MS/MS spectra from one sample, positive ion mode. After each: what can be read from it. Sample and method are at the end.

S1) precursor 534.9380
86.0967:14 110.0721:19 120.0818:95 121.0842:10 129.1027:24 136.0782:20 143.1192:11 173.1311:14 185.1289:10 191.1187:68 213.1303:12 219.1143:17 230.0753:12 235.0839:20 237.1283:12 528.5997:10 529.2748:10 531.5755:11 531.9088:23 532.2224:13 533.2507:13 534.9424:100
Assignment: Low-mass fragments fit 143.1192 C7H15N2O+, 86.0967 C5H12N+. tR 2.9 min.

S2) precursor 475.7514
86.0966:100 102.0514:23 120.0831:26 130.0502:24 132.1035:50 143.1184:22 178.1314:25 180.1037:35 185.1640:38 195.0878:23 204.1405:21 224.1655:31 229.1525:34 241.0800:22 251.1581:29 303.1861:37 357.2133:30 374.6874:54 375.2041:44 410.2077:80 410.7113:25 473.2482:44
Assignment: Low-mass fragments fit 132.1035 C6H14NO2+, 86.0966 C5H12N+. Often a marker: 86.0966 (leucine or isoleucine immonium); isomers are possible. tR 3.1 min.

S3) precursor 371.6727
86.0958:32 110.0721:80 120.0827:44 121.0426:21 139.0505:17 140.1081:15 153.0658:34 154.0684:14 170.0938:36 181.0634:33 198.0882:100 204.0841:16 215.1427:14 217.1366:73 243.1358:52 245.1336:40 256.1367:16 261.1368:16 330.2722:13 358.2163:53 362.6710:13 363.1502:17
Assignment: Low-mass fragments fit 86.0958 C5H12N+. Often a marker: 86.0958 (leucine or isoleucine immonium); isomers are possible. tR 2.7 min.

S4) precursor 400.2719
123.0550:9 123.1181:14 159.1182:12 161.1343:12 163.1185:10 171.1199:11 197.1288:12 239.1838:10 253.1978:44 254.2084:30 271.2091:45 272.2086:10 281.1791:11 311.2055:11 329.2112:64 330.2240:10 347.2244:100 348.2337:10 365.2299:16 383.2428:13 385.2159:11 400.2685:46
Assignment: Mass differences fit NH3 to 383.2428. Low-mass fragments fit 123.1181 C9H15+. tR 3.7 min.

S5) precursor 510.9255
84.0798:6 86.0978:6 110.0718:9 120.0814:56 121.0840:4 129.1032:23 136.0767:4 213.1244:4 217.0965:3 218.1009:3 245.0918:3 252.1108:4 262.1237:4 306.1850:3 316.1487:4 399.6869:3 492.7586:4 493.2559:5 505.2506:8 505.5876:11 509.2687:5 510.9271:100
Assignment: Low-mass fragments fit 120.0814 C8H10N+, 86.0978 C5H12N+, 84.0798 C5H10N+. Often a marker: 120.0814 (phenylalanine immonium); isomers are possible. tR 2.8 min.

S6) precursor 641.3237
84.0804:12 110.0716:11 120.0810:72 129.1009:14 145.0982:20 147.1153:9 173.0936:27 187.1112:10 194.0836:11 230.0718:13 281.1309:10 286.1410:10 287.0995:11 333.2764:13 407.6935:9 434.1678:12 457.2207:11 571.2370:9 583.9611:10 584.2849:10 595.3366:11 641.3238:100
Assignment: Low-mass fragments fit 84.0804 C5H10N+. Often a marker: 84.0804 (lysine or pipecolate immonium); isomers are possible. tR 3.6 min.

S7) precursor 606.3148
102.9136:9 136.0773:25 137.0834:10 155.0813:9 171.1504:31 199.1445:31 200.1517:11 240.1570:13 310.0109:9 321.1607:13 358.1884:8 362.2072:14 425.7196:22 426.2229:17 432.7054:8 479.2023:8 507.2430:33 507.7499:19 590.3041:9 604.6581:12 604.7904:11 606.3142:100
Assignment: Tentative composition C29H44N5O9+. This ion alone may not settle the call. tR 3.2 min.

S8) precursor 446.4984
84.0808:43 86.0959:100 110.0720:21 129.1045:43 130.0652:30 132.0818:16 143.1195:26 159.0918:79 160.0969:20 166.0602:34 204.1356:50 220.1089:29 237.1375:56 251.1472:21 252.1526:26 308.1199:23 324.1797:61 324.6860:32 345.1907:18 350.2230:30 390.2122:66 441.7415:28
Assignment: Low-mass fragments fit 143.1195 C7H15N2O+, 86.0959 C5H12N+, 84.0808 C5H10N+. Often a marker: 86.0959 (leucine or isoleucine immonium), 84.0808 (lysine or pipecolate immonium); isomers are possible. tR 3.3 min.

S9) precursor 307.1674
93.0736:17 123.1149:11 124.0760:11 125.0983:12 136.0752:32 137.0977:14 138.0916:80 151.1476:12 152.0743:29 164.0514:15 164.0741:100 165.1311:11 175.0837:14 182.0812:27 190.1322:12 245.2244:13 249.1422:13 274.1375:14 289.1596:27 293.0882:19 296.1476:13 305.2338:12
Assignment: Tentative composition C16H23N2O4+. A better scan would help confirm this. tR 2.9 min.

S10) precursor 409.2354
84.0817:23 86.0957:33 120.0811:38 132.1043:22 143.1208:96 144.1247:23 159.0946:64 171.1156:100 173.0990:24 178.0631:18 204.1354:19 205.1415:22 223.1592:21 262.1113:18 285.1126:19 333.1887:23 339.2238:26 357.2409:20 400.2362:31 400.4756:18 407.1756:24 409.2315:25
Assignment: Low-mass fragments fit 120.0811 C8H10N+, 86.0957 C5H12N+, 84.0817 C5H10N+. Often a marker: 120.0811 (phenylalanine immonium), 86.0957 (leucine or isoleucine immonium), 84.0817 (lysine or pipecolate immonium); isomers are possible. tR 2.7 min.

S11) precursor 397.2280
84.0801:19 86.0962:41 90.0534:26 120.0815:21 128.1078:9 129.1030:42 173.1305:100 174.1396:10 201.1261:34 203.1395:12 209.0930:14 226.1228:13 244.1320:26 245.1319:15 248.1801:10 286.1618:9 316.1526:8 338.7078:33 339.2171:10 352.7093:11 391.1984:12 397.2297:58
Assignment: Low-mass fragments fit 90.0534 C3H8NO2+, 86.0962 C5H12N+, 84.0801 C5H10N+. Often a marker: 86.0962 (leucine or isoleucine immonium), 84.0801 (lysine or pipecolate immonium); isomers are possible. tR 3.0 min.

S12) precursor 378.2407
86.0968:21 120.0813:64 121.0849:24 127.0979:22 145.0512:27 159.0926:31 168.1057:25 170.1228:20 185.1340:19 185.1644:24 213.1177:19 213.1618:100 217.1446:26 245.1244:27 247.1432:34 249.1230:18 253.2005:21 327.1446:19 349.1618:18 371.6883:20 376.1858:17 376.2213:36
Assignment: Tentative composition C20H32N3O4+. A better scan would help confirm this. tR 3.0 min.
Structure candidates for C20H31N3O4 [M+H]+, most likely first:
- Val-Ile-Phe, CCC(C)C(NC(=O)C(N)C(C)C)C(=O)NC(Cc1ccccc1)C(=O)O, p=7%
- Ile-Val-Phe, CCC(C)C(N)C(=O)NC(C(=O)NC(Cc1ccccc1)C(=O)O)C(C)C, p=4%
- Val-Leu-Phe, CC(C)CC(NC(=O)C(N)C(C)C)C(=O)NC(Cc1ccccc1)C(=O)O, p=3%
- Leu-Val-Phe, CC(C)CC(N)C(=O)NC(C(=O)NC(Cc1ccccc1)C(=O)O)C(C)C, p=3%
- not listed, p=83%

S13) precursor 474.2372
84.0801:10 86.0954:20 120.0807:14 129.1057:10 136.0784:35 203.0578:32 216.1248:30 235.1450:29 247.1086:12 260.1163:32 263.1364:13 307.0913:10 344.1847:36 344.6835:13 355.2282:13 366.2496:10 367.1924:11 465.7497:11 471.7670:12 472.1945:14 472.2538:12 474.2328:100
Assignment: Low-mass fragments fit 86.0954 C5H12N+, 84.0801 C5H10N+. Often a marker: 86.0954 (leucine or isoleucine immonium), 84.0801 (lysine or pipecolate immonium); isomers are possible. tR 2.7 min.

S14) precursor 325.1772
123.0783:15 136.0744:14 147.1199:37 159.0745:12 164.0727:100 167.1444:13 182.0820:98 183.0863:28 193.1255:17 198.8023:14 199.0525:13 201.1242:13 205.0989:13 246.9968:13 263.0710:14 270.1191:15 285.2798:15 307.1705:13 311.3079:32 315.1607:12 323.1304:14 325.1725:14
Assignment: Tentative composition C16H25N2O5+. A better scan would help confirm this. Some main peaks are unassigned, so the spectrum may be mixed. tR 3.1 min.

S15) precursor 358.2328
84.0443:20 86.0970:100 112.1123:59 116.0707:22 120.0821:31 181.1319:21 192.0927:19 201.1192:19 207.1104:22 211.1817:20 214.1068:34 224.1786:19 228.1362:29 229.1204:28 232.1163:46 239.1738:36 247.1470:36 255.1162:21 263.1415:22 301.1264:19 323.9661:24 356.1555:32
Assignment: Low-mass fragments fit 116.0707 C5H10NO2+, 112.1123 C7H14N+, 86.0970 C5H12N+. Often a marker: 86.0970 (leucine or isoleucine immonium); isomers are possible. Candidate ion formulas, none certain: C17H32N3O5+ (score 0.10, explains 77%). tR 2.7 min.

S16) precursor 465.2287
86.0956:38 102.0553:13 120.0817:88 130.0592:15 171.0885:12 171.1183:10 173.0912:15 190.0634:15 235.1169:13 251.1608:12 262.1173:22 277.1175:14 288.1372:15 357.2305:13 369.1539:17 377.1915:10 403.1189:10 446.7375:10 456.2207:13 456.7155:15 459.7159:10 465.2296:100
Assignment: Low-mass fragments fit 102.0553 C4H8NO2+, 86.0956 C5H12N+. Often a marker: 86.0956 (leucine or isoleucine immonium); isomers are possible. tR 2.8 min.

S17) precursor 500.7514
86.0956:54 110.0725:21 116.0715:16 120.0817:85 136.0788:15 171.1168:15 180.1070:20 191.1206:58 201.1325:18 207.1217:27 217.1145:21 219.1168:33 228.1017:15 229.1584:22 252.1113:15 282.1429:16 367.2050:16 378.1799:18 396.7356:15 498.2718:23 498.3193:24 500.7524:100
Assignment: Low-mass fragments fit 116.0715 C5H10NO2+, 86.0956 C5H12N+. Often a marker: 86.0956 (leucine or isoleucine immonium); isomers are possible. tR 2.9 min.

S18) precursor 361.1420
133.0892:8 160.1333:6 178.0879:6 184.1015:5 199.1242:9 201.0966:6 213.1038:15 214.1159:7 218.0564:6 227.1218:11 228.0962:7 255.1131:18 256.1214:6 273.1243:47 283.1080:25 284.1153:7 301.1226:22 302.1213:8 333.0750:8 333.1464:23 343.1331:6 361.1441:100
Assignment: Mass differences fit H2O to 343.1331, CO to 333.1464, C2H4O2 to 301.1226. tR 3.3 min.

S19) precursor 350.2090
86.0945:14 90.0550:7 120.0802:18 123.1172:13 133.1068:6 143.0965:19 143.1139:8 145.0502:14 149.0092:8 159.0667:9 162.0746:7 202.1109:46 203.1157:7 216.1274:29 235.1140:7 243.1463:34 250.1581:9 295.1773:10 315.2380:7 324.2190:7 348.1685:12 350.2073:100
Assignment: Composition C18H28N3O4+; not identified further. A better scan would help confirm this. tR 2.8 min.
Structure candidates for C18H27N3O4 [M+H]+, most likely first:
- Leu-Ala-Phe, CC(C)CC(N)C(=O)NC(C)C(=O)NC(Cc1ccccc1)C(=O)O, p=11%
- Ala-Leu-Phe, CC(C)CC(NC(=O)C(C)N)C(=O)NC(Cc1ccccc1)C(=O)O, p=8%
- Ala-Ile-Phe, CCC(C)C(NC(=O)C(C)N)C(=O)NC(Cc1ccccc1)C(=O)O, p=8%
- Ile-Ala-Phe, CCC(C)C(N)C(=O)NC(C)C(=O)NC(Cc1ccccc1)C(=O)O, p=7%
- not listed, p=66%

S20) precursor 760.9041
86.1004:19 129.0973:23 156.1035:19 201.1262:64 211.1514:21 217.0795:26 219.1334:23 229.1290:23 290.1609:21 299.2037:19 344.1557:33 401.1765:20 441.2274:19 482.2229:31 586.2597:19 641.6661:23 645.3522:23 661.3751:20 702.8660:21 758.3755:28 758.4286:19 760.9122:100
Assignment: Low-mass fragments fit 156.1035 C8H14NO2+. tR 3.6 min.

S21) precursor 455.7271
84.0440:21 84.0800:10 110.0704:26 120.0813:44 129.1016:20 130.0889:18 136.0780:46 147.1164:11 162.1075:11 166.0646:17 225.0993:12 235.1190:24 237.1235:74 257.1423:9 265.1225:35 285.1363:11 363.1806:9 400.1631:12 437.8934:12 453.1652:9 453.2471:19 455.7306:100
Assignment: Low-mass fragments fit 120.0813 C8H10N+, 84.0800 C5H10N+. Often a marker: 120.0813 (phenylalanine immonium); isomers are possible. tR 2.9 min.

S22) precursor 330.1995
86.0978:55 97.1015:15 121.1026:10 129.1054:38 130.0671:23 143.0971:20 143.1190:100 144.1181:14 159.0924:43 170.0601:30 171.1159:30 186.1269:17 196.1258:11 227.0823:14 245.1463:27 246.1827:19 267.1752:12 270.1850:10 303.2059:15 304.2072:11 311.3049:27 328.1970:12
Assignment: Low-mass fragments fit 121.1026 C9H13+, 97.1015 C7H13+, 86.0978 C5H12N+. Often a marker: 86.0978 (leucine or isoleucine immonium); isomers are possible. tR 2.9 min.

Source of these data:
Organism: Mus musculus
Instrument: maXis
Preparation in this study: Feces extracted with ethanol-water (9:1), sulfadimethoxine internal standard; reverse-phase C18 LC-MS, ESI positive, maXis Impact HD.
Strain: C57Bl/6
Health: NASH, HCC, CD8KO
Time: 11 months
Extract: ethanol-water (9:1)
Treatment: high-fat diet
Material: feces
Antibiotics: none
Method: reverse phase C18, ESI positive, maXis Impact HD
Genotype: Cd8a knockout
Title: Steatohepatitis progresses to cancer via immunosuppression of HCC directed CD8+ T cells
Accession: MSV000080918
